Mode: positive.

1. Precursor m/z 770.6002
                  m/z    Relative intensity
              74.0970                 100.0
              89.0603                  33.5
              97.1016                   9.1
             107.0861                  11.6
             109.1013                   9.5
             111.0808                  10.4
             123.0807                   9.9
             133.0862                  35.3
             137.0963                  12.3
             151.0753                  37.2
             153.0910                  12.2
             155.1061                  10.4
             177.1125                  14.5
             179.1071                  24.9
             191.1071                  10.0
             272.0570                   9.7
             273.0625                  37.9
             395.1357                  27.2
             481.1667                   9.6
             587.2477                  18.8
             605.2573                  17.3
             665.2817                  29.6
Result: Fragments with one fitting formula: 151.0753 C9H11O2+, 137.0963 C9H13O+, 133.0862 C6H13O3+, 123.0807 C8H11O+, 111.0808 C7H11O+, 109.1013 C8H13+, 97.1016 C7H13+. Possible markers: 133.0862 (polyethylene glycol unit). Elutes at 681 s.

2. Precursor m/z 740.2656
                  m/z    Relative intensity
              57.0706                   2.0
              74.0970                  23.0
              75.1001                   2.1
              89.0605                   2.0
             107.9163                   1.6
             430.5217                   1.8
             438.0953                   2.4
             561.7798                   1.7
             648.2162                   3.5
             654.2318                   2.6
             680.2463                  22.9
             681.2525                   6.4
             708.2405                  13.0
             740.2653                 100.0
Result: Losses from the precursor: CH4O to 708.2405, C2H4O2 to 680.2463. Elutes at 682 s.

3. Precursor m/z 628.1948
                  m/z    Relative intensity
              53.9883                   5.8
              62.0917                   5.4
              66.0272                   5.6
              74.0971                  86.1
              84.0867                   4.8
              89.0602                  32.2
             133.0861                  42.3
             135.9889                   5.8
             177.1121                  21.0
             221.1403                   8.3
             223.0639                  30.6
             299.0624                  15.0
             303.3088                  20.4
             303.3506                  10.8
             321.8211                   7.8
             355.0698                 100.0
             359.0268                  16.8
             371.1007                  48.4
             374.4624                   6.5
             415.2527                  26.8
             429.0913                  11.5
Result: Reads as siloxane background ion. A better scan would help confirm this. Elutes at 670 s.

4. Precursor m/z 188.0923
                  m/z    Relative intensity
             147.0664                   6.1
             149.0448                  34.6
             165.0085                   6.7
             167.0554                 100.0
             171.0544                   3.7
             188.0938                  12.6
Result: Reads as siloxane background ion. Elutes at 669 s.

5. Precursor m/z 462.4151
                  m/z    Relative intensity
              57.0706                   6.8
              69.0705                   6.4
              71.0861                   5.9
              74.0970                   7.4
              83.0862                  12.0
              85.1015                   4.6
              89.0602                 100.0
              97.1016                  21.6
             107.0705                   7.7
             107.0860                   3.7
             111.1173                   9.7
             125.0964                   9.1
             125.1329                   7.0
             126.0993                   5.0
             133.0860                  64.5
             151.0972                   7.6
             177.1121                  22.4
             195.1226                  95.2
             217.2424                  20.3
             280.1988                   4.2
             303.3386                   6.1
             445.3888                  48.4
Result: Tentatively 2-[2-[2-(2-octadec-9-enoxyethoxy)ethoxy]ethoxy]ethanol, CCCCCCCCC=CCCCCCCCCOCCOCCOCCOCCO or a related isomer (C26H52O5, [M+NH4]+). Class: Organooxygen compounds. Elutes at 687 s.
Possible structures for C26H52O5 [M+NH4]+ (probability): 61% 2-[2-[2-(2-octadec-9-enoxyethoxy)ethoxy]ethoxy]ethanol, CCCCCCCCC=CCCCCCCCCOCCOCCOCCOCCO; 39% something else
Peak assignments: m/z 57.0706 C4H9+; m/z 69.0705 C5H9+; m/z 71.0861 C5H11+; m/z 83.0862 C6H11+; m/z 85.1015 C6H13+; m/z 97.1016 C7H13+; m/z 107.0705 C4H11O3+; m/z 111.1173 C8H15+; m/z 125.0964 C8H13O+; m/z 125.1329 C9H17+; m/z 151.0972 C6H15O4+; m/z 195.1226 C8H19O5+; m/z 445.3888 C26H53O5+ (NH3 lost)

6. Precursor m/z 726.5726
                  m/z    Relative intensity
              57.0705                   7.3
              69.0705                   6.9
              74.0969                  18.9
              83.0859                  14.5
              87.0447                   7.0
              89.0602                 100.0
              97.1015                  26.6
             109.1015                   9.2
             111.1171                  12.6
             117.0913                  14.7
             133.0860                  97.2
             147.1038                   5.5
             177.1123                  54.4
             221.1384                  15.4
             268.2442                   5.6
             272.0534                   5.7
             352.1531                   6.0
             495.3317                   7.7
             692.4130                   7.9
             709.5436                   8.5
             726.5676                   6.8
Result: Tentatively CCCCCCCCC=CCCCCCCCCOCCOCCOCCOCCOCCOCCOCCOCCOCCOCCO or a related isomer (C38H76O11, [M+NH4]+). Elutes at 683 s.
Possible structures for C38H76O11 [M+NH4]+ (probability): 58% CCCCCCCCC=CCCCCCCCCOCCOCCOCCOCCOCCOCCOCCOCCOCCOCCO; 42% something else
Peak assignments: m/z 57.0705 C4H9+; m/z 69.0705 C5H9+; m/z 83.0859 C6H11+; m/z 87.0447 C4H7O2+; m/z 97.1015 C7H13+; m/z 109.1015 C8H13+; m/z 111.1171 C8H15+; m/z 117.0913 C6H13O2+; m/z 726.5676 precursor

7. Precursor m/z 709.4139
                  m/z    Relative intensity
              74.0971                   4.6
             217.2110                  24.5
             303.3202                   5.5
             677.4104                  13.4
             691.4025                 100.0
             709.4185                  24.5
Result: Ion formula probably C36H62NaO12+. A better scan would help confirm this. Elutes at 671 s.
Peak assignments: m/z 691.4025 C36H60NaO11+ (H2O lost); m/z 709.4185 precursor

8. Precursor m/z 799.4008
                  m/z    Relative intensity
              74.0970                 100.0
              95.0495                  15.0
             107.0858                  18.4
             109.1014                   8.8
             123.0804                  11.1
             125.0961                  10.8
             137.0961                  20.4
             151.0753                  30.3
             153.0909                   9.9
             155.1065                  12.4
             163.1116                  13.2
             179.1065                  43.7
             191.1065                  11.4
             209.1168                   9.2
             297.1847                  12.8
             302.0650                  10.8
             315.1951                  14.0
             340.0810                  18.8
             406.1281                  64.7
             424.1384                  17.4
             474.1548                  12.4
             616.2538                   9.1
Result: Ion formula probably C42H59N2O13+. Elutes at 694 s.
Peak assignments: m/z 74.0970 C4H12N+; m/z 95.0495 C6H7O+; m/z 107.0858 C8H11+; m/z 109.1014 C8H13+; m/z 123.0804 C8H11O+; m/z 125.0961 C8H13O+; m/z 137.0961 C9H13O+; m/z 151.0753 C9H11O2+; m/z 153.0909 C9H13O2+; m/z 155.1065 C9H15O2+; m/z 163.1116 C11H15O+; m/z 179.1065 C11H15O2+; m/z 191.1065 C12H15O2+; m/z 209.1168 C12H17O3+; m/z 297.1847 C20H25O2+; m/z 315.1951 C20H27O3+; m/z 340.0810 C18H14NO6+; m/z 406.1281 C23H20NO6+; m/z 424.1384 C23H22NO7+

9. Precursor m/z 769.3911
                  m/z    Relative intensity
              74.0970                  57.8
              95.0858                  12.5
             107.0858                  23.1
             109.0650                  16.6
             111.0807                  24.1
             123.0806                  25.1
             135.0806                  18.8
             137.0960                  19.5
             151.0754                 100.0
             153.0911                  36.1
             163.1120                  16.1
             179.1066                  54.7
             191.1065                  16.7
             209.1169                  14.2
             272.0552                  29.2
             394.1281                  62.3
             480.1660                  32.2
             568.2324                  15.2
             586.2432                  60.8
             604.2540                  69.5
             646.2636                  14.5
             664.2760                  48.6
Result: Tentatively CCCNCc1c2c(O)c3c(O)c(C)c4c(c3c1O)C(=O)C(C)(OC=CC(OC)C(C)C(OC(C)=O)C(C)C(O)C(C)C(O)C(C)C=CC=C(C)C(=O)N2)O4 or a related isomer (C41H56N2O12, [M+H]+). A better scan would help confirm this. Elutes at 672 s.
Possible structures for C41H56N2O12 [M+H]+ (probability): 21% CCN(CC)C(=O)COc1cc2c(O)c3c(O)c(C)c4c(c13)C(=O)C(C)(OC=CC(OC)C(C)C(O)C(C)C(O)C(C)C(O)C(C)C=CC=C(C)C(=O)N2)O4; 5% CCCNCc1c2c(O)c3c(O)c(C)c4c(c3c1O)C(=O)C(C)(OC=CC(OC)C(C)C(OC(C)=O)C(C)C(O)C(C)C(O)C(C)C=CC=C(C)C(=O)N2)O4; 74% something else
Peak assignments: m/z 74.0970 C4H12N+; m/z 95.0858 C7H11+; m/z 107.0858 C8H11+; m/z 109.0650 C7H9O+; m/z 111.0807 C7H11O+; m/z 123.0806 C8H11O+; m/z 135.0806 C9H11O+; m/z 137.0960 C9H13O+; m/z 151.0754 C9H11O2+; m/z 153.0911 C9H13O2+; m/z 163.1120 C11H15O+; m/z 179.1066 C11H15O2+; m/z 191.1065 C12H15O2+; m/z 209.1169 C12H17O3+; m/z 272.0552 C14H10NO5+; m/z 394.1281 C22H20NO6+; m/z 480.1660 C26H26NO8+; m/z 568.2324 C31H36O10+•

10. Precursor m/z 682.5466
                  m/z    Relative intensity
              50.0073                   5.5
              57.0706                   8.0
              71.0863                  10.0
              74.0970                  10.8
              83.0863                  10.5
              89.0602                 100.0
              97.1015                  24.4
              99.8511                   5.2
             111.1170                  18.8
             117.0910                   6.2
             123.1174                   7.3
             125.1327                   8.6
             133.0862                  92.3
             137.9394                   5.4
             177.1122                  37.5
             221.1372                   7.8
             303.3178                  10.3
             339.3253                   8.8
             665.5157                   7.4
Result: Tentatively CCCCCCCCC=CCCCCCCCCOCCOCCOCCOCCOCCOCCOCCOCCOCCO or a related isomer (C36H72O10, [M+NH4]+). Class: Organooxygen compounds. Elutes at 684 s.
Possible structures for C36H72O10 [M+NH4]+ (probability): 57% CCCCCCCCC=CCCCCCCCCOCCOCCOCCOCCOCCOCCOCCOCCOCCO; 43% something else
Peak assignments: m/z 57.0706 C4H9+; m/z 71.0863 C5H11+; m/z 83.0863 C6H11+; m/z 97.1015 C7H13+; m/z 111.1170 C8H15+; m/z 117.0910 C6H13O2+; m/z 123.1174 C9H15+; m/z 125.1327 C9H17+; m/z 339.3253 C22H43O2+

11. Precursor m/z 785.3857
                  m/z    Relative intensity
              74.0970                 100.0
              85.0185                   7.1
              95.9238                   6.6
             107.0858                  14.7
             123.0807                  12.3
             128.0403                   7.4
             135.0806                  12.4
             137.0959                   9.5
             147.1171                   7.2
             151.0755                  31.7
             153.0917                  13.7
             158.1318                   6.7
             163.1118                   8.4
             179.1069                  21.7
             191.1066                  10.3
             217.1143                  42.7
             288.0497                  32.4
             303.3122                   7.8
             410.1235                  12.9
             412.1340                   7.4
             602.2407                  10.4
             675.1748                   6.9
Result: Ion formula probably C41H57N2O13+. A better scan would help confirm this. Elutes at 674 s.
Peak assignments: m/z 74.0970 C4H12N+; m/z 107.0858 C8H11+; m/z 123.0807 C8H11O+; m/z 135.0806 C9H11O+; m/z 137.0959 C9H13O+; m/z 147.1171 C11H15+; m/z 151.0755 C9H11O2+; m/z 153.0917 C9H13O2+; m/z 163.1118 C11H15O+; m/z 179.1069 C11H15O2+; m/z 191.1066 C12H15O2+; m/z 288.0497 C14H10NO6+; m/z 410.1235 C22H20NO7+; m/z 412.1340 C29H18NO2+

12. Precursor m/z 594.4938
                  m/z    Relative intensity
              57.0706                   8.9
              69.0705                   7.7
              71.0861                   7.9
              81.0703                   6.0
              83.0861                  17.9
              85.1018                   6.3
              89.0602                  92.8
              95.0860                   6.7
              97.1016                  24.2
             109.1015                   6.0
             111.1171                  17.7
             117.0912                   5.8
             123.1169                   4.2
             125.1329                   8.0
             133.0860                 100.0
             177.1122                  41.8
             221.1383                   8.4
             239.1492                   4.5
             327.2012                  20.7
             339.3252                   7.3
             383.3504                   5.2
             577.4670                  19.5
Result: Tentatively CCCCCCCCC=CCCCCCCCCOCCOCCOCCOCCOCCOCCOCCO or a related isomer (C32H64O8, [M+NH4]+). Class: Organooxygen compounds. Elutes at 684 s.
Possible structures for C32H64O8 [M+NH4]+ (probability): 58% CCCCCCCCC=CCCCCCCCCOCCOCCOCCOCCOCCOCCOCCO; 42% something else
Peak assignments: m/z 57.0706 C4H9+; m/z 69.0705 C5H9+; m/z 71.0861 C5H11+; m/z 81.0703 C6H9+; m/z 83.0861 C6H11+; m/z 85.1018 C6H13+; m/z 95.0860 C7H11+; m/z 97.1016 C7H13+; m/z 109.1015 C8H13+; m/z 111.1171 C8H15+; m/z 117.0912 C6H13O2+; m/z 123.1169 C9H15+; m/z 125.1329 C9H17+; m/z 239.1492 C10H23O6+; m/z 327.2012 C14H31O8+; m/z 577.4670 C32H65O8+ (NH3 lost)

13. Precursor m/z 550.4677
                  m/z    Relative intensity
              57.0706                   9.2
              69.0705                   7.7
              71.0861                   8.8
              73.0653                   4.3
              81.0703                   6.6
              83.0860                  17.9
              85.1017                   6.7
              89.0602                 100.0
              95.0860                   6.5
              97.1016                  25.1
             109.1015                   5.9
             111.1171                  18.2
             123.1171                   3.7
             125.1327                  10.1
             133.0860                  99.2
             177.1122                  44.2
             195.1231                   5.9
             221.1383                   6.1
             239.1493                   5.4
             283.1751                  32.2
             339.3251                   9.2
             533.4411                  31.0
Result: Tentatively CCCCCCCCC=CCCCCCCCCOCCOCCOCCOCCOCCOCCO or a related isomer (C30H60O7, [M+NH4]+). Elutes at 685 s.
Possible structures for C30H60O7 [M+NH4]+ (probability): 56% CCCCCCCCC=CCCCCCCCCOCCOCCOCCOCCOCCOCCO; 44% something else
Peak assignments: m/z 57.0706 C4H9+; m/z 69.0705 C5H9+; m/z 71.0861 C5H11+; m/z 73.0653 C4H9O+; m/z 81.0703 C6H9+; m/z 83.0860 C6H11+; m/z 85.1017 C6H13+; m/z 95.0860 C7H11+; m/z 97.1016 C7H13+; m/z 109.1015 C8H13+; m/z 111.1171 C8H15+; m/z 125.1327 C9H17+; m/z 195.1231 C8H19O5+; m/z 239.1493 C10H23O6+; m/z 283.1751 C12H27O7+; m/z 533.4411 C30H61O7+ (NH3 lost)

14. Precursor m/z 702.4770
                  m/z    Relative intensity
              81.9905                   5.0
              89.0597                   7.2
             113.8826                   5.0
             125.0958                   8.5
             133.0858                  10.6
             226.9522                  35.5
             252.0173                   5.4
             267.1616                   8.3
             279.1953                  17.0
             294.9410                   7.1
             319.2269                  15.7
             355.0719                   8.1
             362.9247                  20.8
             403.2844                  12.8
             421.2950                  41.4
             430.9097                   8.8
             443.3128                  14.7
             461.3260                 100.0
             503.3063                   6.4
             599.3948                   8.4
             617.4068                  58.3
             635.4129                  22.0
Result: Composition C37H68NO11+; not identified further. Elutes at 692 s.

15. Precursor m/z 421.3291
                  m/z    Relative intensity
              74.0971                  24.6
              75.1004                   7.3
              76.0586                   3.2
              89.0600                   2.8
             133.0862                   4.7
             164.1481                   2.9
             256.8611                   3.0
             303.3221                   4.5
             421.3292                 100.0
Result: Fragments with one fitting formula: 133.0862 C6H13O3+, 89.0600 C4H9O2+. Possible markers: 133.0862 (polyethylene glycol unit). Elutes at 667 s.

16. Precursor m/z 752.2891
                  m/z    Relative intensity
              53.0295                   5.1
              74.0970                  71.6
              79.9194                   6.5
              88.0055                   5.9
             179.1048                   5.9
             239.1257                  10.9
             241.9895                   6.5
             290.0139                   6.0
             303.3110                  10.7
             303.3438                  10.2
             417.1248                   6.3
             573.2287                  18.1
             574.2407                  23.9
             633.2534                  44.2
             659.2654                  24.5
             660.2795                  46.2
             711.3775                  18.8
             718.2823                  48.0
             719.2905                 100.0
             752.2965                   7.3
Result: Composition C37H47NNaO14+; not identified further. A better scan would help confirm this. Elutes at 677 s.

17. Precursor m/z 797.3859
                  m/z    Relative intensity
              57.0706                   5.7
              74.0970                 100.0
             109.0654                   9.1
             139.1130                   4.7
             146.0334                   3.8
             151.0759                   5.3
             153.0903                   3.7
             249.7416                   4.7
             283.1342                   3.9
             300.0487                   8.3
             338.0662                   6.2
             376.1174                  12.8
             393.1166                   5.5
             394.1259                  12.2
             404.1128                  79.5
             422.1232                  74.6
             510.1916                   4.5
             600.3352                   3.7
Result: Ion C42H57N2O13+, likely [M+H]+ of C42H56N2O13; structure open. A better scan would help confirm this. Elutes at 675 s.
Peak assignments: m/z 57.0706 C4H9+; m/z 74.0970 C4H12N+; m/z 109.0654 C7H9O+; m/z 151.0759 C9H11O2+; m/z 338.0662 C18H12NO6+; m/z 376.1174 C22H18NO5+; m/z 394.1259 C19H22O9+•; m/z 404.1128 C23H18NO6+; m/z 422.1232 C23H20NO7+

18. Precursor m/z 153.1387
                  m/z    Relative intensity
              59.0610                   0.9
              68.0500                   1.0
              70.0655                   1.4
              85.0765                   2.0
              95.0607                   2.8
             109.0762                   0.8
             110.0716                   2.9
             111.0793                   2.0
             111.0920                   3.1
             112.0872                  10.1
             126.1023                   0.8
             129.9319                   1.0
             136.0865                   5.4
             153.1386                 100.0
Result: Composition C9H17N2+; not identified further. Elutes at 681 s.

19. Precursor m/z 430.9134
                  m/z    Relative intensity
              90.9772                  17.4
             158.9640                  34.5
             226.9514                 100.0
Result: Reads as inorganic or metal-containing ion. Elutes at 694 s.

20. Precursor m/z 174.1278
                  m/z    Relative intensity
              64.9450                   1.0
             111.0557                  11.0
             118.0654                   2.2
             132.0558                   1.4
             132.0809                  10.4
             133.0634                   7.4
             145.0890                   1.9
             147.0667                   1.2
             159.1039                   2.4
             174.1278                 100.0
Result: Ion formula probably C12H16N+. Elutes at 681 s.

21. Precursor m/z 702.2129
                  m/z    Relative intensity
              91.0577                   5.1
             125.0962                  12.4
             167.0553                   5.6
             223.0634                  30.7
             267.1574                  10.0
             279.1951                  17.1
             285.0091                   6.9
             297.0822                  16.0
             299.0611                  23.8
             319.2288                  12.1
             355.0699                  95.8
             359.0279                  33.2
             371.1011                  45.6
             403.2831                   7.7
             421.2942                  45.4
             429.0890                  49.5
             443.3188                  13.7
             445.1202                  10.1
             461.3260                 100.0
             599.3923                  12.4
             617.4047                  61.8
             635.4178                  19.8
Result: Reads as siloxane background ion. A better scan would help confirm this. Elutes at 690 s.

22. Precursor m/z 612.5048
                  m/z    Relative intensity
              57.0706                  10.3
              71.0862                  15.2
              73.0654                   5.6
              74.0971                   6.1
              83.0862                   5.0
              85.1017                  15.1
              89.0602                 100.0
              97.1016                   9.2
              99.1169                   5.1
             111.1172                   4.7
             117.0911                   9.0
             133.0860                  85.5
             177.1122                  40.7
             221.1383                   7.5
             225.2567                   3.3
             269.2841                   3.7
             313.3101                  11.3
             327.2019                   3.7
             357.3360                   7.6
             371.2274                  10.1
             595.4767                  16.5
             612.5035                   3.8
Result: Tentatively CCCCCCCCCCCCCCCCOCCOCCOCCOCCOCCOCCOCCOCCO or a related isomer (C32H66O9, [M+NH4]+). Class: Organooxygen compounds. Elutes at 681 s.
Possible structures for C32H66O9 [M+NH4]+ (probability): 53% CCCCCCCCCCCCCCCCOCCOCCOCCOCCOCCOCCOCCOCCO; 47% something else
Peak assignments: m/z 57.0706 C4H9+; m/z 71.0862 C5H11+; m/z 73.0654 C4H9O+; m/z 83.0862 C6H11+; m/z 85.1017 C6H13+; m/z 97.1016 C7H13+; m/z 99.1169 C7H15+; m/z 111.1172 C8H15+; m/z 117.0911 C6H13O2+; m/z 313.3101 C20H41O2+; m/z 371.2274 C16H35O9+; m/z 595.4767 C32H67O9+ (NH3 lost); m/z 612.5035 precursor

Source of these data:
Instrument: Q Exactive HF
Preparation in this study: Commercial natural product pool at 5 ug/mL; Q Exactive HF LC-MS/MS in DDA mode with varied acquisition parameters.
Method: DDA, NCE 20
Dose: 5 ug/mL
Material: commercial natural products pool
Project: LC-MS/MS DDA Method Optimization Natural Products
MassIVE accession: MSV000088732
